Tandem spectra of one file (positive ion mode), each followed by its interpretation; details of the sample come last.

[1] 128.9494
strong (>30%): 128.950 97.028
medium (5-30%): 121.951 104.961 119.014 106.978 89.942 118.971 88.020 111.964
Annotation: Ion formula probably C2H3Cl2O2+. A better scan would help confirm this. Much of the strong signal is not assigned to this ion. RT = 14.9 min

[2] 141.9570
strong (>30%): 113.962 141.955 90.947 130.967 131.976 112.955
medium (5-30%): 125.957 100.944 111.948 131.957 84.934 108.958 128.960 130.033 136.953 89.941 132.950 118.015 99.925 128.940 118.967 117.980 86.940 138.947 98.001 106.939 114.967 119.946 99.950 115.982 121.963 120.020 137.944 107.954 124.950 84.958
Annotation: Reads as inorganic or metal-containing ion. A better scan would help confirm this. RT = 14.7 min

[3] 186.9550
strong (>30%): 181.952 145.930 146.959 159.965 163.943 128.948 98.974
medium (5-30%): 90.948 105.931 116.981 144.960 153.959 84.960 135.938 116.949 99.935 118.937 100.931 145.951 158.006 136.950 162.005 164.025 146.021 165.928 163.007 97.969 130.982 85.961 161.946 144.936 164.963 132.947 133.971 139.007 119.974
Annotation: Reads as inorganic or metal-containing ion. A better scan would help confirm this. RT = 14.9 min

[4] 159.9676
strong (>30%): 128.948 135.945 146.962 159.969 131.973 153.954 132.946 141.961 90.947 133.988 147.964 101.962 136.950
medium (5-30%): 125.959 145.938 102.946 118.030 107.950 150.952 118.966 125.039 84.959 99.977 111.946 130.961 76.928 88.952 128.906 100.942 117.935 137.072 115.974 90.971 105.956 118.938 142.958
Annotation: Reads as inorganic or metal-containing ion. RT = 14.9 min

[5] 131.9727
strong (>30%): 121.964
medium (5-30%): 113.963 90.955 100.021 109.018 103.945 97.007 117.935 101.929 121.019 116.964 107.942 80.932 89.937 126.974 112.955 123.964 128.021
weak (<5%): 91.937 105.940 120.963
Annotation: Likely iron adduct ion: FeC2H6NO2+. A better scan would help confirm this. RT = 14.7 min

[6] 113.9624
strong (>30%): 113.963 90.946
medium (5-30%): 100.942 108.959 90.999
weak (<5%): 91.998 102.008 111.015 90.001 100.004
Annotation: Likely iron adduct ion: FeC2H4NO+. A better scan would help confirm this. RT = 14.7 min

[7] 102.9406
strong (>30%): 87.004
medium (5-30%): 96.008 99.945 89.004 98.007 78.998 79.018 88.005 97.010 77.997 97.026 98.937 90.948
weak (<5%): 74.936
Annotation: Unassigned. RT = 15.0 min

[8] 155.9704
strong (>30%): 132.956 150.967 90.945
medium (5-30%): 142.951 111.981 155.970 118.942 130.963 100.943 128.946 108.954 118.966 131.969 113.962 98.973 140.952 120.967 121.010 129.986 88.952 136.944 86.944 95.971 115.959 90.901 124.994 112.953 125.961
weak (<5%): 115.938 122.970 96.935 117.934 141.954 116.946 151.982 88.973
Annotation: Reads as inorganic or metal-containing ion. RT = 15.0 min

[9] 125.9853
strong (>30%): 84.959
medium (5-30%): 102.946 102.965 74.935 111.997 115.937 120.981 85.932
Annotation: Likely calcium adduct ion: CaC3H4NO2+. RT = 14.8 min

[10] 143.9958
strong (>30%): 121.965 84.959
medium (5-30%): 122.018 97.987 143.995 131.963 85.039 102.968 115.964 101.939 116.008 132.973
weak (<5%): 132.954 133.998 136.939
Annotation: Reads as inorganic or metal-containing ion. RT = 14.8 min

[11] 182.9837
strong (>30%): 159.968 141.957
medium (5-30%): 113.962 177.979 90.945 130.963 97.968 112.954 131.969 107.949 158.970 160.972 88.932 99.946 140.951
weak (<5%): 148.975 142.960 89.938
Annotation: Reads as inorganic or metal-containing ion. RT = 14.9 min

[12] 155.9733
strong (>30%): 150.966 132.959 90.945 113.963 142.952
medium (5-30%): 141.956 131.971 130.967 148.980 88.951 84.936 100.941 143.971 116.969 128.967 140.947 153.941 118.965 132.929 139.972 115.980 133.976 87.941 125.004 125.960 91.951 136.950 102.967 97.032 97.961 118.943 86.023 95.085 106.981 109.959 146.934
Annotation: Reads as inorganic or metal-containing ion. A better scan would help confirm this. RT = 14.9 min

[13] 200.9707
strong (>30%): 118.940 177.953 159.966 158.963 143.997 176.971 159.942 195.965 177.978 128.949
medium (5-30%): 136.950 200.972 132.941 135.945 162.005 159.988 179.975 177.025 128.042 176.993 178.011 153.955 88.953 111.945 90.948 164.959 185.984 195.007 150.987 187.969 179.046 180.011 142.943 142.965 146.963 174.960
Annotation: Ion formula probably C9H3ClNaO2+. A better scan would help confirm this. Much of the strong signal is not assigned to this ion. RT = 14.8 min

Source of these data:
MS platform: maXis 4G
Study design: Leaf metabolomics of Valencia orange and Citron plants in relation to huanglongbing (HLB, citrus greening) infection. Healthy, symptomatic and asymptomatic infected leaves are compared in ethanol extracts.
Run type: blank
Data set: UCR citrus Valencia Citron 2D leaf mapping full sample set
